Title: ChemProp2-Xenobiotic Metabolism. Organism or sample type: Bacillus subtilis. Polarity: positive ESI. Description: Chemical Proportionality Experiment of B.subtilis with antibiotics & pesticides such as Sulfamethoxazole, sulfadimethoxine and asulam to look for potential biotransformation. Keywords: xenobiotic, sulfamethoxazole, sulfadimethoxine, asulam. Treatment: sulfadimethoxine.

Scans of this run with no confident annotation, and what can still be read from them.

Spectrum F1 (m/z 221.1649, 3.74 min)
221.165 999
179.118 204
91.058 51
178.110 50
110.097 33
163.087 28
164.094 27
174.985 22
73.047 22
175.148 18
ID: Neutral losses: C3H6 to 179.118. C13H21N2O+; most likely C13H20N2O as [M+H]+. No structure assigned.
Possible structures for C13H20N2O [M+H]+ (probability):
  4-(4-propan-2-yl-1-piperazinyl)phenol, CC(C)N1CCN(c2ccc(O)cc2)CC1 0.12
  none of these 0.88

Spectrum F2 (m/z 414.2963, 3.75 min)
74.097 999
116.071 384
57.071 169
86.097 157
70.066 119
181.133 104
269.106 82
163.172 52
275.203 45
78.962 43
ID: Fragments with one fitting formula: 116.071 C5H10NO2+, 86.097 C5H12N+, 74.097 C4H12N+, 70.066 C4H8N+. Tentative formulas, best first: C21H40N3O5+ 0.28. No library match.

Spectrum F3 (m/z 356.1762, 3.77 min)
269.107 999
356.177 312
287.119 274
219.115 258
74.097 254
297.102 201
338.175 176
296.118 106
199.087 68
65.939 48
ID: Neutral losses: C3H9N to 297.102. Best ion formula, uncertain: C23H22N3O+.
